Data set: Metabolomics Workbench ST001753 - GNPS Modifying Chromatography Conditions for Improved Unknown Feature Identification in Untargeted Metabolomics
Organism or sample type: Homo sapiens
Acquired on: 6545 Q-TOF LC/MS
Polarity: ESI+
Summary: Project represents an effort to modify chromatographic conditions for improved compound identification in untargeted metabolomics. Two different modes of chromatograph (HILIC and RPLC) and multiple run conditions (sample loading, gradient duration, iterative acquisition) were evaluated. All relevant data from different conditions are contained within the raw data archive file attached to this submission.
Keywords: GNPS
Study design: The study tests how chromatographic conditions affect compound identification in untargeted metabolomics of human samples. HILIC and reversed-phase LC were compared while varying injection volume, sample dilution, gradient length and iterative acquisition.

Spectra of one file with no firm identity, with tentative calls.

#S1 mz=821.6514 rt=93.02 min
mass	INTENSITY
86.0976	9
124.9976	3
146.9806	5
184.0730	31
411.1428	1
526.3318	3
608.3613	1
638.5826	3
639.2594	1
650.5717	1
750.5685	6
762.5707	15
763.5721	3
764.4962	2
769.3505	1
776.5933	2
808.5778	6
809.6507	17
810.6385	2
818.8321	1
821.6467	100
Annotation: The ion is C46H91N2NaO6P+. This scan alone may not settle the call.
Peak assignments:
821.6467: C46H91N2NaO6P+ (precursor)
776.5933: C44H84NNaO6P+ loss of C2H7N
638.5826: C41H77NNaO2+
124.9976: C4HN2O3+

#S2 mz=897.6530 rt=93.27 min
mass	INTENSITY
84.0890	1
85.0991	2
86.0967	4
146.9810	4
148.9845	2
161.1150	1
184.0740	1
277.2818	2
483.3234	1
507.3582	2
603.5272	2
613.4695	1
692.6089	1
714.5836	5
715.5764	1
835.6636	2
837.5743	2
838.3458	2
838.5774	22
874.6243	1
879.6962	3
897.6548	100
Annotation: Mass differences fit C3H9N to 838.5774. Low-mass fragments fit 86.0967 C5H12N+.

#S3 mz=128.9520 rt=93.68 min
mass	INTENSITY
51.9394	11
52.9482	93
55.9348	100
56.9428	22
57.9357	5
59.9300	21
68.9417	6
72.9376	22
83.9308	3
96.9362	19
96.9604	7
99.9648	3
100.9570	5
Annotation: Likely inorganic or metal-containing ion.

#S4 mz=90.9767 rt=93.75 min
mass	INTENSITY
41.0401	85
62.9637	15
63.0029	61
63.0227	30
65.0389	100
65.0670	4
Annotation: No confident match or formula.

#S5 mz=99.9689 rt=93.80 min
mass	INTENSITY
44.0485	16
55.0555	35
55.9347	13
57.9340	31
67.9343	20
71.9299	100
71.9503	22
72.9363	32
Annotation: Likely inorganic or metal-containing ion.

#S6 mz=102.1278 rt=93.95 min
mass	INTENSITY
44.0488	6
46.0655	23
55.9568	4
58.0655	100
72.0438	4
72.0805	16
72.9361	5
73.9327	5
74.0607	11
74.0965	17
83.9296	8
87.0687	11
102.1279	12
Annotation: Likely Triethylamine, CCN(CC)CC (C6H15N, [M+H]+).
Possible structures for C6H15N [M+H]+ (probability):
Triethylamine, CCN(CC)CC: 0.78
none of these: 0.22
Peak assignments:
102.1279: C6H16N+ (precursor)
74.0965: C4H12N+ loss of C2H4
72.0805: C4H10N+ loss of C2H6
58.0655: C3H8N+ loss of C3H8
46.0655: C2H8N+ loss of C4H8
44.0488: C2H6N+ loss of C4H10

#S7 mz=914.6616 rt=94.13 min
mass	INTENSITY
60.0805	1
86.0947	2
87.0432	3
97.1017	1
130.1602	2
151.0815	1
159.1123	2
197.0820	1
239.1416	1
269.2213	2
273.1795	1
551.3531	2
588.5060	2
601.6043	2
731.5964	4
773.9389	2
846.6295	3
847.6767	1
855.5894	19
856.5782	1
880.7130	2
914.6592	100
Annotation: Tentative composition C52H94NNaO8P+.

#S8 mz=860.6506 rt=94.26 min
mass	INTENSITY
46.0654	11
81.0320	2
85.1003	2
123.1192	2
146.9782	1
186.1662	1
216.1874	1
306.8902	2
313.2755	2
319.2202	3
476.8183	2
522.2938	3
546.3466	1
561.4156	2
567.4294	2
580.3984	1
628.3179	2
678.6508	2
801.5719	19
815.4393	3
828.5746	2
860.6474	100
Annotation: Tentative composition C49H92NNaO7P+. This scan alone may not settle the call.

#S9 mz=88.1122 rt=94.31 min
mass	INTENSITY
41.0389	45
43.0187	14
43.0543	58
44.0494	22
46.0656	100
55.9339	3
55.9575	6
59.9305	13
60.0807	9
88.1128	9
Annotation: Likely formula C5H13N ([M+H]+, ion C5H14N+).
Possible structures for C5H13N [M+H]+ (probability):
N-ethylpropan-1-amine, CCCNCC: 0.16
N,N-dimethylpropan-1-amine, CCCN(C)C: 0.08
N-ethylpropan-2-amine, CCNC(C)C: 0.04
methanidyl-methyl-propan-2-ylazanium, [CH2-][NH+](C)C(C)C: 0.03
none of these: 0.69
Peak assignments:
88.1128: C5H14N+ (precursor)
60.0807: C3H10N+ loss of C2H4
46.0656: C2H8N+ loss of C3H6
44.0494: C2H6N+ loss of C3H8
43.0543: C3H7+ loss of C2H7N
41.0389: C3H5+ loss of C2H9N

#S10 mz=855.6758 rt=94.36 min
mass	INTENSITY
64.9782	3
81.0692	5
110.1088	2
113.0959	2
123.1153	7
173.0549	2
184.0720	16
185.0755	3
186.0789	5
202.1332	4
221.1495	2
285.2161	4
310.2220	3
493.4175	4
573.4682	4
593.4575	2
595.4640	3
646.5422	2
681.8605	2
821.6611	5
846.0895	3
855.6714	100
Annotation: Low-mass fragments fit 173.0549 C6H9N2O4+, 113.0959 C7H13O+.

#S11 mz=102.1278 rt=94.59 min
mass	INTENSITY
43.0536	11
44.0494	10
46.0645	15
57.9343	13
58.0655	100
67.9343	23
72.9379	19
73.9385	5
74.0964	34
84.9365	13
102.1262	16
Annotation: [M+H]+ of C6H15N; best candidate, uncertain: hexylamine, CCCCCCN.
Possible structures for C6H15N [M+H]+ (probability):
hexylamine, CCCCCCN: 0.53
Triethylamine, CCN(CC)CC: 0.19
N,N-dimethylbutylamine, CCCCN(C)C: 0.05
none of these: 0.23
Peak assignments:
74.0964: C4H12N+ loss of C2H4
58.0655: C3H8N+ loss of C3H8
46.0645: C2H8N+ loss of C4H8
44.0494: C2H6N+ loss of C4H10
43.0536: C3H7+ loss of C3H9N

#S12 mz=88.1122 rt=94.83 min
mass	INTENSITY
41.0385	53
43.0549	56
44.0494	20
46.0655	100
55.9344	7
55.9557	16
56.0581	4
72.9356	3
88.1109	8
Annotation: Likely formula C5H13N ([M+H]+, ion C5H14N+).
Possible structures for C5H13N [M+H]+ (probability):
N-ethylpropan-1-amine, CCCNCC: 0.16
N,N-dimethylpropan-1-amine, CCCN(C)C: 0.08
N-ethylpropan-2-amine, CCNC(C)C: 0.04
methanidyl-methyl-propan-2-ylazanium, [CH2-][NH+](C)C(C)C: 0.03
none of these: 0.69
Peak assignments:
46.0655: C2H8N+ loss of C3H6
44.0494: C2H6N+ loss of C3H8
43.0549: C3H7+ loss of C2H7N
41.0385: C3H5+ loss of C2H9N

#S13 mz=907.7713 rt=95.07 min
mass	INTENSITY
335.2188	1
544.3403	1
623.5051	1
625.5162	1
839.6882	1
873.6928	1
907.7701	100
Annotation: Tentative composition C57H104NaO6+.

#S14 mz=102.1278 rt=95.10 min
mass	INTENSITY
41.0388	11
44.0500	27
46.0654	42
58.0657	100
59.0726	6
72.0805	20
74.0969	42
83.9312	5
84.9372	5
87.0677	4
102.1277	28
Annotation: Likely Triethylamine, CCN(CC)CC (C6H15N, [M+H]+).
Possible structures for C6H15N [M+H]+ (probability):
Triethylamine, CCN(CC)CC: 0.80
none of these: 0.20
Peak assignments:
102.1277: C6H16N+ (precursor)
74.0969: C4H12N+ loss of C2H4
72.0805: C4H10N+ loss of C2H6
58.0657: C3H8N+ loss of C3H8
46.0654: C2H8N+ loss of C4H8
44.0500: C2H6N+ loss of C4H10
41.0388: C3H5+ loss of C3H11N

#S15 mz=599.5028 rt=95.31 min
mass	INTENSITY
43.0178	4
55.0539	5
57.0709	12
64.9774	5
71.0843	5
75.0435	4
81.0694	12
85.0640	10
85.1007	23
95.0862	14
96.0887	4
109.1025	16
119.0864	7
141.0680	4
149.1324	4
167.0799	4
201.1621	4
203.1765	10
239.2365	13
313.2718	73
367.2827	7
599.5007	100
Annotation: Tentative composition C39H67O4+.

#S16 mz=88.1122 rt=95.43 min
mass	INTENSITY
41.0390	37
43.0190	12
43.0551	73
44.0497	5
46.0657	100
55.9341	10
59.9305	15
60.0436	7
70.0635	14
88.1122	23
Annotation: Tentative composition C5H14N+. The call may need more than this one scan.
Possible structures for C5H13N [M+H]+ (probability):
N-ethylpropan-1-amine, CCCNCC: 0.10
N,N-dimethylpropan-1-amine, CCCN(C)C: 0.05
N-ethylpropan-2-amine, CCNC(C)C: 0.03
none of these: 0.82
Peak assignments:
88.1122: C5H14N+ (precursor)
46.0657: C2H8N+ loss of C3H6
44.0497: C2H6N+ loss of C3H8
43.0551: C3H7+ loss of C2H7N
41.0390: C3H5+ loss of C2H9N

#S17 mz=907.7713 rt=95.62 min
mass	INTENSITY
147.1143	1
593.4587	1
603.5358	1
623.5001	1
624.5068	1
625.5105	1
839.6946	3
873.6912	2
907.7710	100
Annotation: Tentative composition C57H104NaO6+.

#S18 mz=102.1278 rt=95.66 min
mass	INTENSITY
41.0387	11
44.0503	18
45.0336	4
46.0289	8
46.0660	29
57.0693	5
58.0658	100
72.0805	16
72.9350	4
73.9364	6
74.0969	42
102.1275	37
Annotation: Likely Triethylamine, CCN(CC)CC (C6H15N, [M+H]+). Likely class: Organonitrogen compounds.
Possible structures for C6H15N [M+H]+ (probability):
Triethylamine, CCN(CC)CC: 0.80
none of these: 0.20
Peak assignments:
102.1275: C6H16N+ (precursor)
74.0969: C4H12N+ loss of C2H4
72.0805: C4H10N+ loss of C2H6
58.0658: C3H8N+ loss of C3H8
57.0693: C4H9+ loss of C2H7N
46.0660: C2H8N+ loss of C4H8
44.0503: C2H6N+ loss of C4H10
41.0387: C3H5+ loss of C3H11N

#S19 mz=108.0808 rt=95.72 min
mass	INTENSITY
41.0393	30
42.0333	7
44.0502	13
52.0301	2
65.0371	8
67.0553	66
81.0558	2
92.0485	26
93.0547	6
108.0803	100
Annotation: The ion is C7H10N+. This scan alone may not settle the call.
Peak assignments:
108.0803: C7H10N+ (precursor)
92.0485: C6H6N+ loss of CH4
44.0502: C2H6N+ loss of C5H4
42.0333: C2H4N+ loss of C5H6
41.0393: C3H5+ loss of C4H5N

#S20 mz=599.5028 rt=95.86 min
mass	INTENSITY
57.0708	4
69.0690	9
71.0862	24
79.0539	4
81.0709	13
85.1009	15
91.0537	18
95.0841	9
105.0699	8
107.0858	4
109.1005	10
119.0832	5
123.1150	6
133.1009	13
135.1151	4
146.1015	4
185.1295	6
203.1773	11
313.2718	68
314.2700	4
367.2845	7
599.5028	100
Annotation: Tentative composition C39H67O4+.
Peak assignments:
599.5028: C39H67O4+ (precursor)
367.2845: C22H39O4+
133.1009: C10H13+
109.1005: C8H13+
107.0858: C8H11+
105.0699: C8H9+
91.0537: C7H7+
85.1009: C6H13+
79.0539: C6H7+
71.0862: C5H11+
69.0690: C5H9+

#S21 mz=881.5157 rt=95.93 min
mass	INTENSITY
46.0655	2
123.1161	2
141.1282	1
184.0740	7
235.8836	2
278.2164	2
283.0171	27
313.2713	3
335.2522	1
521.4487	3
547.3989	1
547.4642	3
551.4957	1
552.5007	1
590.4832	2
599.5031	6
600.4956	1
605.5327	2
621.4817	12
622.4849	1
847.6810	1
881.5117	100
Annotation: Tentative composition C45H79NaO13P+.

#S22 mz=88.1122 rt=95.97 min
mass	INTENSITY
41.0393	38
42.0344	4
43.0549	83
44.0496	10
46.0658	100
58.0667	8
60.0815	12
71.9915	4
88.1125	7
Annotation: Likely formula C5H13N ([M+H]+, ion C5H14N+).
Possible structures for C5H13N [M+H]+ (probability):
N-ethylpropan-1-amine, CCCNCC: 0.16
N,N-dimethylpropan-1-amine, CCCN(C)C: 0.08
N-ethylpropan-2-amine, CCNC(C)C: 0.04
methanidyl-methyl-propan-2-ylazanium, [CH2-][NH+](C)C(C)C: 0.03
none of these: 0.69
Peak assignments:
88.1125: C5H14N+ (precursor)
60.0815: C3H10N+ loss of C2H4
46.0658: C2H8N+ loss of C3H6
44.0496: C2H6N+ loss of C3H8
43.0549: C3H7+ loss of C2H7N
41.0393: C3H5+ loss of C2H9N
